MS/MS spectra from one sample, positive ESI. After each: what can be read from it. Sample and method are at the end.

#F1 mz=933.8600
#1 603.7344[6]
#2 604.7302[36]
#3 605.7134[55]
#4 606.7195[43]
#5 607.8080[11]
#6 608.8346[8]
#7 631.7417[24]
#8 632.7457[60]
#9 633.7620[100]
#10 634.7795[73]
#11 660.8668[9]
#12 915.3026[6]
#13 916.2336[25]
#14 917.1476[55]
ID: Tentative composition C58H113N2O6+. This scan alone may not settle the call. RT 4329 s.

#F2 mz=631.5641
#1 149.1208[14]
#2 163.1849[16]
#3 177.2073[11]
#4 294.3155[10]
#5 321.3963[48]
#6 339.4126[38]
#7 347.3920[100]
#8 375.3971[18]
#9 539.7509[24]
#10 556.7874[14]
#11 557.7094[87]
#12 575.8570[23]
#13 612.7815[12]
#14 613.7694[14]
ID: The ion is C41H75O4+. This scan alone may not settle the call. RT 4334 s.

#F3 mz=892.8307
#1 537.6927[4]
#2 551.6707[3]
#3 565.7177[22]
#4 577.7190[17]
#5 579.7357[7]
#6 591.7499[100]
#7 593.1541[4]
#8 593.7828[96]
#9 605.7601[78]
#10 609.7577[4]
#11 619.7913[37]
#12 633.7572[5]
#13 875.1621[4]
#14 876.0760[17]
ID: Tentative composition C56H110NO6+. RT 4340 s.

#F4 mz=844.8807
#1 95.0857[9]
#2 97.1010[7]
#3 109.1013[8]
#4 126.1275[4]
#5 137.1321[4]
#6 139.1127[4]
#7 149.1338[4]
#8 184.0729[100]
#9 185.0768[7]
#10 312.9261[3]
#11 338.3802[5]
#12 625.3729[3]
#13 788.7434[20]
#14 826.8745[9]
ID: By mass alone: 109.1013 C8H13+, 97.1010 C7H13+, 95.0857 C7H11+. Formula: undetermined. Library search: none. RT 4340 s.

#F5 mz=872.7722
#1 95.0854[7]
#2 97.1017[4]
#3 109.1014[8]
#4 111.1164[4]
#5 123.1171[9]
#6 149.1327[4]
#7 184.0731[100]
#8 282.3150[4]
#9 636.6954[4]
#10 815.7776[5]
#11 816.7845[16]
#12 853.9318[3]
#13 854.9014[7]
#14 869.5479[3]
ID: By mass alone: 123.1171 C9H15+, 109.1014 C8H13+, 95.0854 C7H11+. Formula: undetermined. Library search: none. RT 4341 s.

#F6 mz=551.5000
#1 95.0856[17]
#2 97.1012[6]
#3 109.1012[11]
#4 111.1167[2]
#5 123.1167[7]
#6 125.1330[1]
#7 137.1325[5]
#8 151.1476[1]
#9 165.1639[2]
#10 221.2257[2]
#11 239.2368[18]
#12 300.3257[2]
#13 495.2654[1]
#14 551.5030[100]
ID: The ion is C35H67O4+. Likely class: Glycerolipids. Confidence 1.00. RT 4341 s.
Peak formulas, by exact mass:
551.5030 = precursor
239.2368 = C16H31O+
221.2257 = C16H29+
165.1639 = C12H21+
151.1476 = C11H19+
137.1325 = C10H17+
125.1330 = C9H17+
123.1167 = C9H15+
111.1167 = C8H15+
109.1012 = C8H13+
97.1012 = C7H13+
95.0856 = C7H11+

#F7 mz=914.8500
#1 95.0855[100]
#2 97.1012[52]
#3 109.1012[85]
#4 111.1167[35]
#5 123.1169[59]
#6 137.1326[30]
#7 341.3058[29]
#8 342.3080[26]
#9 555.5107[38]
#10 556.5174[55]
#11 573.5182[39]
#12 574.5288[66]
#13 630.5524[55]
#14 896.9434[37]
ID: Tentative composition C59H112NO5+. Confidence 0.58. RT 4343 s.
Peak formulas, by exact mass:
574.5288 = C38H70O3+•
556.5174 = C38H68O2+•
555.5107 = C38H67O2+
341.3058 = C21H41O3+
137.1326 = C10H17+
123.1169 = C9H15+
111.1167 = C8H15+
109.1012 = C8H13+
97.1012 = C7H13+
95.0855 = C7H11+
Possible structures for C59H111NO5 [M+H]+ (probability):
CCCCC=CCC=CCCCCCCCC(=O)OCCCCCCC=CCCCCCCCCCC(=O)NC(CO)C(O)CCCCCCCCCCCCCCCCCCCCC (4%)
CCCCCCC=CCCCCCCCC(=O)OCCCCCCCCC=CCC=CCCC(=O)NC(CO)C(O)CCCCCCCCCCCCCCCCCCCCCCCC (3%)
CCCCCC=CCCCCCCCC(=O)OCCCCCCCCC=CCC=CCCC(=O)NC(CO)C(O)CCCCCCCCCCCCCCCCCCCCCCCCC (3%)
none of these (90%)

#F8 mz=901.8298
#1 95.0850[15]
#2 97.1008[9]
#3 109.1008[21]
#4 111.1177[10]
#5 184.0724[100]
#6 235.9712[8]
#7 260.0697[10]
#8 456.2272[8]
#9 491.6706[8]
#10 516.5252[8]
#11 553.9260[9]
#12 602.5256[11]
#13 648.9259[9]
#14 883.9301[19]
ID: By mass alone: 111.1177 C8H15+, 109.1008 C8H13+, 97.1008 C7H13+, 95.0850 C7H11+. Formula: undetermined. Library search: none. RT 4346 s.

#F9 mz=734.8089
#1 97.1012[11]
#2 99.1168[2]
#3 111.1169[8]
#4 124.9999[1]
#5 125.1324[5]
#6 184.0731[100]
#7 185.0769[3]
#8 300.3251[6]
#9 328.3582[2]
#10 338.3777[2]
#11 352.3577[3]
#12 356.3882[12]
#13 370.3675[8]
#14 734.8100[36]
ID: By mass alone: 125.1324 C9H17+, 111.1169 C8H15+, 97.1012 C7H13+. Formula: undetermined. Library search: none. RT 4348 s.

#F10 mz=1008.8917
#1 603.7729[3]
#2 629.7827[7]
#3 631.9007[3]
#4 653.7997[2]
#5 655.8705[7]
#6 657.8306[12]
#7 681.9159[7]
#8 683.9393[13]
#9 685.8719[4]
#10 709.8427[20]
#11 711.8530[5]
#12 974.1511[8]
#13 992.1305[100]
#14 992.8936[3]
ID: Tentative composition C65H118NO6+. Much of the strong signal is not assigned to this ion. RT 4349 s.

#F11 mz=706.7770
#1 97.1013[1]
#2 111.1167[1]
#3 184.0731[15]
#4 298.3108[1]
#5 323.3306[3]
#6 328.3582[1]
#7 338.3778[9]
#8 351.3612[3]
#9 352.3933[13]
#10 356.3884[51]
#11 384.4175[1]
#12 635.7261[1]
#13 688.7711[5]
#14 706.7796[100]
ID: Ranked ion formulas (unconfirmed): C48H100NO+ (score 0.35, explains 79%). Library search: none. RT 4349 s.

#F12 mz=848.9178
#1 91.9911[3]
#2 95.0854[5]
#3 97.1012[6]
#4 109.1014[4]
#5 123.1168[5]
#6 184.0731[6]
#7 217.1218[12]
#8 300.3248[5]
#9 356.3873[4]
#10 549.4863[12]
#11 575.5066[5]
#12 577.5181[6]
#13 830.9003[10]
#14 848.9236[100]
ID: By mass alone: 123.1168 C9H15+, 109.1014 C8H13+, 97.1012 C7H13+, 95.0854 C7H11+. Formula: undetermined. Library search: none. RT 4350 s.

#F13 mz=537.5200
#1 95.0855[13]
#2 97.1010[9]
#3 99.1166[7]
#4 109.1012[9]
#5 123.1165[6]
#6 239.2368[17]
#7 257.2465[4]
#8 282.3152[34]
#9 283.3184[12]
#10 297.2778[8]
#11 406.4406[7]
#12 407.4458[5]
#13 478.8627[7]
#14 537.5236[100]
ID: By mass alone: 123.1165 C9H15+, 109.1012 C8H13+, 99.1166 C7H15+, 97.1010 C7H13+, 95.0855 C7H11+. Formula: undetermined. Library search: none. RT 4352 s.

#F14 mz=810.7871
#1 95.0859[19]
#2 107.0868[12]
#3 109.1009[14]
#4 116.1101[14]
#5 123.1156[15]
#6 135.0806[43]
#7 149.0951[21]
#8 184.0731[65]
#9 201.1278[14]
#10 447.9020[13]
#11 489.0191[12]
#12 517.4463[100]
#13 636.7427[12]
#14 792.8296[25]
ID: By mass alone: 109.1009 C8H13+, 95.0859 C7H11+. Formula: undetermined. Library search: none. RT 4353 s.

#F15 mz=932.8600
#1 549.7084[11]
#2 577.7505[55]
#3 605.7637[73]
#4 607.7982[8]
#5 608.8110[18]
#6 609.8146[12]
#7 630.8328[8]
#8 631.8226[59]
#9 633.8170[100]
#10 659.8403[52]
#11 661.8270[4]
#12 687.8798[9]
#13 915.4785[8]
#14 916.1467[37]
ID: Tentative composition C59H114NO6+. RT 4357 s.

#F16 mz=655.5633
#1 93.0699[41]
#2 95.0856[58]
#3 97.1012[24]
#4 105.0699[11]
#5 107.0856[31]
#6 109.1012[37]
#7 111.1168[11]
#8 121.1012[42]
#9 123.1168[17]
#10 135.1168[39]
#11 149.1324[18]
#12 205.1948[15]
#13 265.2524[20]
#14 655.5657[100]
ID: Likely formula C43H76O5 ([M+H-H2O]+, ion C43H75O4+). Confidence 0.75. RT 4358 s.
Peak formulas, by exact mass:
655.5657 = precursor
265.2524 = C18H33O+
205.1948 = C15H25+
149.1324 = C11H17+
135.1168 = C10H15+
123.1168 = C9H15+
121.1012 = C9H13+
111.1168 = C8H15+
109.1012 = C8H13+
107.0856 = C8H11+
105.0699 = C8H9+
97.1012 = C7H13+
95.0856 = C7H11+
93.0699 = C7H9+

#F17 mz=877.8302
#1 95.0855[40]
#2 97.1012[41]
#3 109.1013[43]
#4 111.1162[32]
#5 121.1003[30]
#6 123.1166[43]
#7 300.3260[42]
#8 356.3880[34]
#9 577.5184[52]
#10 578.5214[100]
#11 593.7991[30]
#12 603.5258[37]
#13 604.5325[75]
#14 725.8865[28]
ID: By mass alone: 123.1166 C9H15+, 111.1162 C8H15+, 109.1013 C8H13+, 97.1012 C7H13+, 95.0855 C7H11+. Formula: undetermined. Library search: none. RT 4361 s.

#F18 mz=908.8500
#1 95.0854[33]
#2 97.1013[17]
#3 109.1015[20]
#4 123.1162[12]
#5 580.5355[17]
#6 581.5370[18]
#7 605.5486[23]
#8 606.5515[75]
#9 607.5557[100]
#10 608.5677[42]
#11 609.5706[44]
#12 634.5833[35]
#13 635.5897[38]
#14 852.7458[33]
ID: Tentative composition C57H112NO6+. What was isolated is the M+2 isotope of that ion. Confidence 0.54. RT 4362 s.

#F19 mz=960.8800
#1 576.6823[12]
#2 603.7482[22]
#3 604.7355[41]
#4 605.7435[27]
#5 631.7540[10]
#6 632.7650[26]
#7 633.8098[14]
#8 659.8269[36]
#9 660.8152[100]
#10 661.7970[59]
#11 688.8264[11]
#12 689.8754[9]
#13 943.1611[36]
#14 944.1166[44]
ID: Tentative composition C61H116NO6+. What was isolated is the M+2 isotope of that ion. RT 4363 s.

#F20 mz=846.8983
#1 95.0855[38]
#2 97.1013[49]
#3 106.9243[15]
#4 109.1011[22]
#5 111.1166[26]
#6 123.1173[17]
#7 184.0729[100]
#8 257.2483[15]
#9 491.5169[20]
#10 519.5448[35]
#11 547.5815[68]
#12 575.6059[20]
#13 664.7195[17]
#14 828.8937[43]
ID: Precursor loses H2O to 828.8937. By mass alone: 123.1173 C9H15+, 111.1166 C8H15+, 109.1011 C8H13+, 97.1013 C7H13+, 95.0855 C7H11+. Formula: undetermined. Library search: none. RT 4364 s.

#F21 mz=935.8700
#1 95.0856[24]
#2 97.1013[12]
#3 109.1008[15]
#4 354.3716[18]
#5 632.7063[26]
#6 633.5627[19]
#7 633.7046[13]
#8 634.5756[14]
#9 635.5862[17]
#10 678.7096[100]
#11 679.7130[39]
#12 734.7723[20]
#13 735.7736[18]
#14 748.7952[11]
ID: Tentative composition C58H115N2O6+. Confidence 0.51. RT 4366 s.
Peak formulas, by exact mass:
748.7952 = C50H102NO2+
735.7736 = C48H99N2O2+
734.7723 = C49H100NO2+
678.7096 = C45H92NO2+
634.5756 = C40H76NO4+
633.7046 = C43H89N2+
632.7063 = C44H90N+
354.3716 = C23H48NO+
109.1008 = C8H13+
97.1013 = C7H13+
95.0856 = C7H11+

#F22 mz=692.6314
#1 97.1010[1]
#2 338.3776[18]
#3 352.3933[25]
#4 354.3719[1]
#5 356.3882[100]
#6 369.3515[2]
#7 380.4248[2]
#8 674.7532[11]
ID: Tentative composition C47H82NO2+. This scan alone may not settle the call. Confidence 0.90. RT 4366 s.
Peak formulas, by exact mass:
356.3882 = C23H50NO+
352.3933 = C24H50N+
338.3776 = C23H48N+

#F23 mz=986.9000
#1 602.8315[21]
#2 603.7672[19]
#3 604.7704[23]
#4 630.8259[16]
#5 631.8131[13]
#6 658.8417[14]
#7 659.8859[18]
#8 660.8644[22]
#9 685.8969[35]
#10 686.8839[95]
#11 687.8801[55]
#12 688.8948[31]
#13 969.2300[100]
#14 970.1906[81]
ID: Tentative composition C63H118NO6+. What was isolated is the M+2 isotope of that ion. RT 4370 s.

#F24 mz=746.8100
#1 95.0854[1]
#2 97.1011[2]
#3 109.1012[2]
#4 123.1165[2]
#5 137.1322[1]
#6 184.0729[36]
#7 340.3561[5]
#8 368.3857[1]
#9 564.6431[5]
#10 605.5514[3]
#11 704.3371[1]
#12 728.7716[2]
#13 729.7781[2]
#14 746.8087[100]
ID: By mass alone: 123.1165 C9H15+, 109.1012 C8H13+, 97.1011 C7H13+. Formula: undetermined. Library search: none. RT 4374 s.

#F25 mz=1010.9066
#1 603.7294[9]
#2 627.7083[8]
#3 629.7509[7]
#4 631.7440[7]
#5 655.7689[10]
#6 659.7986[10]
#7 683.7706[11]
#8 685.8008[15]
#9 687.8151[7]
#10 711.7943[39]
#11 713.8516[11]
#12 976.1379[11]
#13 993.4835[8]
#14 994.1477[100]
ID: Tentative composition C65H120NO6+. Much of the strong signal is not assigned to this ion. RT 4375 s.

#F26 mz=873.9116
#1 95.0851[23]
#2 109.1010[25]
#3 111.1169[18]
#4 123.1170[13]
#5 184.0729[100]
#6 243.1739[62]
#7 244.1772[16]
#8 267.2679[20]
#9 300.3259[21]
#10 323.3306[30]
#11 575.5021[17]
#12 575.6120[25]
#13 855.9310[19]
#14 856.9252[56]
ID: By mass alone: 123.1170 C9H15+, 111.1169 C8H15+, 109.1010 C8H13+, 95.0851 C7H11+. Formula: undetermined. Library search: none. RT 4379 s.

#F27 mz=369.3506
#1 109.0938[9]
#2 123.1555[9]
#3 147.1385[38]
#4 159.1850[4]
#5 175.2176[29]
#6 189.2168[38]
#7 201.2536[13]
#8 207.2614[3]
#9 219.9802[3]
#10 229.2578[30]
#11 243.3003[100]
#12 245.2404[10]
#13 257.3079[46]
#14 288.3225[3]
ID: The ion is C27H45+. This scan alone may not settle the call. Much of the strong signal is not assigned to this ion. RT 4381 s.

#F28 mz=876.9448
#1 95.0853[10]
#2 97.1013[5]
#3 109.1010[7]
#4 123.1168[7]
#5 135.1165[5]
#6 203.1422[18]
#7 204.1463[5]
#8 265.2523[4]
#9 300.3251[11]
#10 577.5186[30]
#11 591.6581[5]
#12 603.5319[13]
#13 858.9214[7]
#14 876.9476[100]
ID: By mass alone: 135.1165 C10H15+, 123.1168 C9H15+, 109.1010 C8H13+, 97.1013 C7H13+, 95.0853 C7H11+. Formula: undetermined. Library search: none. RT 4382 s.

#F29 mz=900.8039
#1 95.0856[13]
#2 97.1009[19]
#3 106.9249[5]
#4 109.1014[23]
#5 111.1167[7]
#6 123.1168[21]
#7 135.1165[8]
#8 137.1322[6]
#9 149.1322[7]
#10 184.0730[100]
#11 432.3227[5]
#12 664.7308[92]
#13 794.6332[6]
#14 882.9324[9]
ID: By mass alone: 149.1322 C11H17+, 137.1322 C10H17+, 135.1165 C10H15+, 123.1168 C9H15+, 111.1167 C8H15+, 109.1014 C8H13+, 97.1009 C7H13+, 95.0856 C7H11+. Formula: undetermined. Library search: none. RT 4389 s.

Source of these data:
Organism or sample type: Homo sapiens
Mass spectrometer: LTQ Orbitrap Velos
Preparation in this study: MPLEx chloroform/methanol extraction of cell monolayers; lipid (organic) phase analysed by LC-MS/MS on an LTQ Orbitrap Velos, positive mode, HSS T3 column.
Run details: material: primary human airway epithelial cells; method: lipidomics LC-MS/MS positive mode, HSS T3 column, LTQ Orbitrap Velos; time: 48 h; treatment: icMERS-CoV infection
Project: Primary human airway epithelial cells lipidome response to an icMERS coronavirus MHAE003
